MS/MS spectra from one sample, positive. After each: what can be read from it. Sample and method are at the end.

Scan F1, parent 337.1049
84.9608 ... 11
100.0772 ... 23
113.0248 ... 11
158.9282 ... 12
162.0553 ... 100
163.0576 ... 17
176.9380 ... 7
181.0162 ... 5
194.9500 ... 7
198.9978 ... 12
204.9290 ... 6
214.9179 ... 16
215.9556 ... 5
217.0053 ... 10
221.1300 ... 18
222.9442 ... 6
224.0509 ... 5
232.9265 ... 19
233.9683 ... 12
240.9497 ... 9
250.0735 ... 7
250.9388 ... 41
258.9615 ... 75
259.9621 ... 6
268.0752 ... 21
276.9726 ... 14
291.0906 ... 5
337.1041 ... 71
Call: Tentative composition C18H18NaO5+. This ion alone may not settle the call. Much of the strong signal is not assigned to this ion. RT 125 s.

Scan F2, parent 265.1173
84.0452 ... 43 (C4H6NO+)
84.9605 ... 38
85.0294 ... 30 (C4H5O2+)
91.0545 ... 61 (C7H7+)
98.9861 ... 38
102.9708 ... 10
105.0327 ... 7 (C7H5O+)
116.9968 ... 26
120.0793 ... 8
130.0504 ... 100 (C5H8NO3+)
132.0437 ... 33 (C8H6NO+)
135.0078 ... 17
136.0747 ... 16 (C8H10NO+)
144.9921 ... 74
157.0755 ... 57 (C10H9N2+)
158.0600 ... 52 (C10H8NO+)
159.0637 ... 7
163.0021 ... 77
165.0218 ... 7
165.9938 ... 11
175.0866 ... 50 (C10H11N2O+ (C3H6O3 lost))
176.0898 ... 7
181.0141 ... 39
183.0317 ... 8
184.0023 ... 8
199.0281 ... 13
201.0426 ... 6
217.0381 ... 7
Call: Tentatively Phenylacetylglutamine, NC(=O)CCC(NC(=O)Cc1ccccc1)C(=O)O (C13H16N2O4, [M+H]+). This scan alone may not settle the call. RT 128 s.
Candidates for C13H16N2O4 [M+H]+, with the chance of each: Phenylacetylglutamine, NC(=O)CCC(NC(=O)Cc1ccccc1)C(=O)O: 63%; other: 37%

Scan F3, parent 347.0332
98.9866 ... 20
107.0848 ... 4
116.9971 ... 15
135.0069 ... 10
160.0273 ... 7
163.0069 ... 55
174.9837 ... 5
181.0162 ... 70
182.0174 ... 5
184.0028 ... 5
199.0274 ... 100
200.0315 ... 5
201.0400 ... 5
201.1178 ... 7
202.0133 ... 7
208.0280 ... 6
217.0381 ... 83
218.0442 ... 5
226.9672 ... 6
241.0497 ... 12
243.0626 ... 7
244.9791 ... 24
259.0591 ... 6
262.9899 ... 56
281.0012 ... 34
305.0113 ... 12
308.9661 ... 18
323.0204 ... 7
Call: Likely metal adduct ion. RT 129 s.

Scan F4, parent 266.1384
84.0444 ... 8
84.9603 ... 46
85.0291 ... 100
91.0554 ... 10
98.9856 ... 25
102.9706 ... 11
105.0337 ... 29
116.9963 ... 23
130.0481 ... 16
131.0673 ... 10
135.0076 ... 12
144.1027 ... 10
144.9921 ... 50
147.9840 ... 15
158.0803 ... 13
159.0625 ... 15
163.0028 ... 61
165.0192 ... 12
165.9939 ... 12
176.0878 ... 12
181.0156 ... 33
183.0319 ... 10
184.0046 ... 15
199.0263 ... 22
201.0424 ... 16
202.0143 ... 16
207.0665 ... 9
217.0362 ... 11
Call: Tentative composition C14H20NO4+. Much of the strong signal is not assigned to this ion. RT 136 s.

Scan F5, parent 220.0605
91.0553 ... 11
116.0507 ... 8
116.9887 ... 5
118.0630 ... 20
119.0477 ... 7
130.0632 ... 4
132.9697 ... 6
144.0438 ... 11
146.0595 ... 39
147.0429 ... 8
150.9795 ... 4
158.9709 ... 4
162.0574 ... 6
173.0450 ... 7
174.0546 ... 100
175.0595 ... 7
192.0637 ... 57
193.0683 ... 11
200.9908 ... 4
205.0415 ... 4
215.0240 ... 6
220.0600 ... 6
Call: Precursor loses CH2O2 to 174.0546, C2H2O3 to 146.0595. RT 152 s.

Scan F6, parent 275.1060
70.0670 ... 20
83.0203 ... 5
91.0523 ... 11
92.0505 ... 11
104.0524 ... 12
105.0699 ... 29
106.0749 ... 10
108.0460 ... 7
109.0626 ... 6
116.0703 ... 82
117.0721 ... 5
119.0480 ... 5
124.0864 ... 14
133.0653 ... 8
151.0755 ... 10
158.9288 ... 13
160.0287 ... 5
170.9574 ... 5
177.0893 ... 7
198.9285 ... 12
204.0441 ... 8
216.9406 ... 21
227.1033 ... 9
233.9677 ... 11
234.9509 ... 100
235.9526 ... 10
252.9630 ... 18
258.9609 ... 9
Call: Ion C11H19N2O4S+, likely [M+H]+ of C11H18N2O4S; structure open. Much of the strong signal is not assigned to this ion. RT 155 s.

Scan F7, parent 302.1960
79.0530 ... 7
81.0706 ... 100 (C6H9+)
82.0730 ... 5
85.0291 ... 29 (C4H5O2+)
95.0142 ... 3
99.0803 ... 92 (C6H11O+)
100.0839 ... 5
109.0650 ... 3
113.0228 ... 7 (C5H5O3+)
130.0503 ... 4 (C5H8NO3+)
132.0785 ... 5
133.0628 ... 3
138.0554 ... 5 (C7H8NO2+)
141.0177 ... 13 (C6H5O4+)
142.0166 ... 5
144.1032 ... 21
145.0480 ... 5
159.0946 ... 12
160.0263 ... 7
170.0285 ... 7
170.9971 ... 3
182.0460 ... 4
215.0595 ... 4
225.1127 ... 4 (C12H17O4+ (C3H11NO lost))
231.0881 ... 4
243.1228 ... 15 (C12H19O5+ (C3H9N lost))
260.0786 ... 4
302.1957 ... 67 (C15H28NO5+ precursor)
Call: Tentative composition C15H28NO5+. RT 164 s.

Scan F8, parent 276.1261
79.0542 ... 7 (C6H7+)
91.0548 ... 12 (C7H7+)
93.0703 ... 25 (C7H9+)
105.0695 ... 5 (C8H9+)
107.0493 ... 19 (C7H7O+)
107.0857 ... 14 (C8H11+)
117.0692 ... 19 (C9H9+)
119.0842 ... 3
121.0640 ... 21 (C8H9O+)
122.0615 ... 3
135.0800 ... 100 (C9H11O+)
136.0836 ... 8
137.0617 ... 4
145.0642 ... 10 (C10H9O+)
148.1138 ... 2
153.0906 ... 6 (C9H13O2+)
155.0598 ... 2
161.0957 ... 3
163.0749 ... 43 (C10H11O2+)
164.0794 ... 3
181.0848 ... 13
198.9298 ... 3
199.0965 ... 3
216.9402 ... 6
233.9674 ... 3
234.9505 ... 27
235.9492 ... 2
252.9590 ... 7
Call: Tentative composition C12H22NO4S+. The call may need more than this one scan. RT 166 s.

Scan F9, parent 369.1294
84.9600 ... 2
98.9740 ... 2
113.0240 ... 3
126.9712 ... 4
130.0647 ... 100 (C9H8N+)
131.0686 ... 11
141.0181 ... 2
144.9808 ... 4
152.9854 ... 4
158.9963 ... 2
159.0260 ... 3
162.9912 ... 5
170.0591 ... 3
170.9966 ... 4
176.0703 ... 65 (C10H10NO2+)
177.0061 ... 2
177.0733 ... 7
181.0013 ... 2
184.0753 ... 1
186.9935 ... 3
189.0068 ... 4
198.9940 ... 2
205.0026 ... 5
207.0155 ... 1
214.9855 ... 2
232.9958 ... 3
251.0045 ... 2
270.0761 ... 2
Call: Ion C16H21N2O8+, likely [M+NH4]+ of C16H17NO8; structure open. This scan alone may not settle the call. RT 166 s.
Candidates for C16H17NO8 [M+NH4]+, with the chance of each: Indolylacetylglucuronide, O=C(Cc1c[nH]c2ccccc12)OC1OC(C(=O)O)C(O)C(O)C1O: 9%; O=C(O)Cc1cn(C2OC(C(=O)O)C(O)C(O)C2O)c2ccccc12 (in silico): 3%; other: 88%

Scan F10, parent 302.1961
79.0554 ... 7
81.0707 ... 100 (C6H9+)
82.0747 ... 6
84.0811 ... 3
85.0292 ... 13 (C4H5O2+)
95.0119 ... 3
99.0805 ... 84 (C6H11O+)
100.0848 ... 2
114.0531 ... 3
116.0703 ... 4
129.0771 ... 4
130.0666 ... 7
132.0802 ... 18 (C9H10N+)
141.0181 ... 8 (C6H5O4+)
141.0917 ... 3
142.0197 ... 3
142.0620 ... 4
144.0790 ... 3
144.1018 ... 18 (C7H14NO2+)
145.0486 ... 9 (C6H9O4+)
159.0294 ... 2
159.0916 ... 53
160.0919 ... 5
162.1120 ... 2
170.0602 ... 6
243.1234 ... 13 (C12H19O5+ (C3H9N lost))
285.1217 ... 4
302.1960 ... 65 (C15H28NO5+ precursor)
Call: Ion C15H28NO5+, likely [M+H]+ of C15H27NO5; structure open. RT 167 s.

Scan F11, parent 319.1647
85.0289 ... 34 (C4H5O2+)
86.0311 ... 1
95.0848 ... 1
107.0479 ... 1
109.1025 ... 2
119.0857 ... 1
128.0484 ... 2
130.0645 ... 100 (C9H8N+)
131.0673 ... 10
137.0963 ... 1
139.1109 ... 3
142.0168 ... 1
144.1012 ... 8 (C7H14NO2+)
145.1048 ... 1
146.0600 ... 3
147.0793 ... 1
160.9904 ... 1
171.0647 ... 3
174.0529 ... 3
176.0700 ... 17 (C10H10NO2+)
177.0715 ... 2
195.0351 ... 1
214.0858 ... 1
241.1423 ... 5 (C13H21O4+ (C4H2N2 lost))
258.0744 ... 1
259.0789 ... 2
260.0925 ... 6 (C14H14NO4+ (C3H9N lost))
319.1651 ... 15 (C17H23N2O4+ precursor)
Call: Tentatively C[N+](C)(C)CC(CC(=O)[O-])OC(=O)Cc1c[nH]c2ccccc12 (C17H22N2O4, [M+H]+). Likely class: Indoles and derivatives. RT 172 s.
Candidates for C17H22N2O4 [M+H]+, with the chance of each: C[N+](C)(C)CC(CC(=O)[O-])OC(=O)Cc1c[nH]c2ccccc12: 63%; other: 37%

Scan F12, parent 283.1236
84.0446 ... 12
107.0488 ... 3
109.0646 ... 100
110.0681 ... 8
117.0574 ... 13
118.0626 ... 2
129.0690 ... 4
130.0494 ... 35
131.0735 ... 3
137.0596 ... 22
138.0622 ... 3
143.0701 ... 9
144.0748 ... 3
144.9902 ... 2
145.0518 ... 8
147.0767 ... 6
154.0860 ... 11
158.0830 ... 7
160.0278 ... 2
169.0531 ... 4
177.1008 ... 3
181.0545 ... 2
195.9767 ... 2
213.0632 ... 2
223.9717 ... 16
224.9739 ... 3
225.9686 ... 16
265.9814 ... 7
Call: Small ions: 84.0446 C4H6NO+. RT 176 s.

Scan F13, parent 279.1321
67.0561 ... 6
91.0539 ... 23 (C7H7+)
93.0703 ... 16 (C7H9+)
95.0482 ... 6 (C6H7O+)
95.0859 ... 34 (C7H11+)
105.0703 ... 11 (C8H9+)
109.0643 ... 12 (C7H9O+)
109.1015 ... 18 (C8H13+)
119.0847 ... 79 (C9H11+)
120.0825 ... 27
123.0799 ... 6 (C8H11O+)
130.0502 ... 8 (C5H8NO3+)
137.0961 ... 100 (C9H13O+)
138.0985 ... 14
147.0811 ... 47 (C10H11O+)
148.0836 ... 8
151.0481 ... 6 (C5H8N2NaO2+)
152.0317 ... 7 (C5H7NNaO3+)
155.1050 ... 7 (C7H16NaO2+)
165.0909 ... 31 (C10H13O2+)
166.0920 ... 6
183.0997 ... 15 (C8H16NaO3+ (C4H4N2O lost))
189.0557 ... 10
201.1116 ... 12 (C10H17O4+ (C2H3N2Na lost))
236.9472 ... 7
261.1144 ... 9
262.1081 ... 6
279.1335 ... 18 (C12H20N2NaO4+ precursor)
Call: Tentative composition C12H20N2NaO4+. This scan alone may not settle the call. RT 181 s.

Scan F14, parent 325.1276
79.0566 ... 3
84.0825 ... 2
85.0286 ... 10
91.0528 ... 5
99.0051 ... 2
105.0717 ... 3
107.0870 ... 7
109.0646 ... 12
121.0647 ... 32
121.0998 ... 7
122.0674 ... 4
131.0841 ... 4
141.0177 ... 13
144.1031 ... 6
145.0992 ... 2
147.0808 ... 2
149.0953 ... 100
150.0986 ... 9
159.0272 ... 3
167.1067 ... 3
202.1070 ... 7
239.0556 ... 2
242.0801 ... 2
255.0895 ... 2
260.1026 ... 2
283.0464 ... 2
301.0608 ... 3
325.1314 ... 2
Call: Precursor loses C6H8O6 to 149.0953. Small ions: 121.0647 C8H9O+, 85.0286 C4H5O2+. RT 181 s.

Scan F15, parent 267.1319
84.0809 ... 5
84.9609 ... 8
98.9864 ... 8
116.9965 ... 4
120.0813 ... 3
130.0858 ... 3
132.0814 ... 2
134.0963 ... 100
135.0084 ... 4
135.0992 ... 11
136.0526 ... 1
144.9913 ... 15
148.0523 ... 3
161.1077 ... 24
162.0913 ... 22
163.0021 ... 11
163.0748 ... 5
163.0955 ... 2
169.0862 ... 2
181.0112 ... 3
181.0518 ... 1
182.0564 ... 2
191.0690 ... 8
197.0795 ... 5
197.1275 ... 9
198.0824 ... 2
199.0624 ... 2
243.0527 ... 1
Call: Small ions: 134.0963 C9H12N+, 84.0809 C5H10N+. RT 196 s.

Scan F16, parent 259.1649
84.0452 ... 33 (C4H6NO+)
95.0855 ... 15 (C7H11+)
101.0702 ... 4 (C4H9N2O+)
102.0550 ... 4 (C4H8NO2+)
105.0709 ... 4
109.1009 ... 4
119.0847 ... 5 (C9H11+)
130.0491 ... 100 (C5H8NO3+)
130.1221 ... 16 (C7H16NO+)
131.0849 ... 4 (C10H11+)
138.0444 ... 4
139.0296 ... 4
147.0749 ... 17
154.1230 ... 6 (C9H16NO+)
174.0161 ... 6
174.9840 ... 7
180.9842 ... 4
181.0489 ... 9
187.0684 ... 4
198.9956 ... 24
200.9906 ... 7
216.9443 ... 4
217.0076 ... 7
229.0682 ... 6
234.9523 ... 30
235.9520 ... 6
252.9596 ... 10
Call: [M+H]+ of C12H22N2O4; probably Gln-C7:0, CCCCCCC(=O)NC(CCC(N)=O)C(=O)O or a near isomer. Likely class: Carboxylic acids and derivatives. RT 197 s.
Candidates for C12H22N2O4 [M+H]+, with the chance of each: Gln-C7:0, CCCCCCC(=O)NC(CCC(N)=O)C(=O)O: 19%; 4-methylhexanoylglutamine, CCC(C)CCC(=O)NC(CCC(N)=O)C(=O)O: 14%; CC(C)CCCC(=O)NC(CCC(N)=O)C(=O)O (in silico): 5%; other: 62%

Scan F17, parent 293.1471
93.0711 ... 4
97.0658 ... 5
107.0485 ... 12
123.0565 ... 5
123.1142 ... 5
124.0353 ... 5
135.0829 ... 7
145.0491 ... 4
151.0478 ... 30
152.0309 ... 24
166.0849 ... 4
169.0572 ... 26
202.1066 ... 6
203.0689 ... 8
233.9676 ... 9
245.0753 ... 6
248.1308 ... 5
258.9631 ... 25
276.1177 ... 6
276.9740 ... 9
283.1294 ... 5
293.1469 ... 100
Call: Composition C13H22N2NaO4+; not identified further. This scan alone may not settle the call. RT 210 s.

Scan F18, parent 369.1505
93.0688 ... 6 (C7H9+)
97.9916 ... 17
107.0873 ... 6
116.0026 ... 12
134.0117 ... 5
135.1170 ... 19 (C10H15+)
137.0594 ... 6 (C8H9O2+)
142.0171 ... 7
151.0776 ... 11
160.0280 ... 9
175.1096 ... 9 (C10H16NaO+)
179.0706 ... 8 (C10H11O3+)
193.1194 ... 73 (C10H18NaO2+)
199.0209 ... 57 (C6H8NaO6+)
216.0904 ... 7
217.0326 ... 30 (C6H10NaO7+)
224.0927 ... 10
242.1060 ... 16
265.1181 ... 11
267.0536 ... 7
273.1133 ... 5 (C16H17O4+ (H9NaO4 lost))
283.1332 ... 43
284.1185 ... 11
291.1137 ... 5
301.1443 ... 17
351.1440 ... 25
367.2020 ... 6
369.1533 ... 100 (C16H26NaO8+ precursor)
Call: Tentative composition C16H26NaO8+. RT 211 s.

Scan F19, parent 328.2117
79.0549 ... 4
81.0716 ... 2
83.0499 ... 7 (C5H7O+)
85.0289 ... 16 (C4H5O2+)
105.0344 ... 2
105.0700 ... 1
107.0867 ... 10
119.0623 ... 1
123.1163 ... 1
125.0958 ... 100 (C8H13O+)
126.0979 ... 5
135.1162 ... 2
144.1013 ... 7 (C7H14NO2+)
145.0502 ... 4 (C6H9O4+)
145.1018 ... 2
147.1175 ... 1
149.0603 ... 5 (C9H9O2+)
157.0516 ... 2
167.1060 ... 1
213.0788 ... 1
231.0904 ... 2
239.0569 ... 1
253.1404 ... 2
257.0653 ... 2
259.0874 ... 2
263.1288 ... 1
302.0992 ... 1
328.2120 ... 24 (C17H30NO5+ precursor)
Call: Tentative composition C17H30NO5+. RT 224 s.

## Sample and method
Organism: Homo sapiens
MS platform: impact
Preparation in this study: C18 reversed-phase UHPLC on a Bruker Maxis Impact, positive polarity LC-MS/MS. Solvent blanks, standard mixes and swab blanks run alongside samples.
Material: Urine
Clinical group: non-type 1 diabetes
Method: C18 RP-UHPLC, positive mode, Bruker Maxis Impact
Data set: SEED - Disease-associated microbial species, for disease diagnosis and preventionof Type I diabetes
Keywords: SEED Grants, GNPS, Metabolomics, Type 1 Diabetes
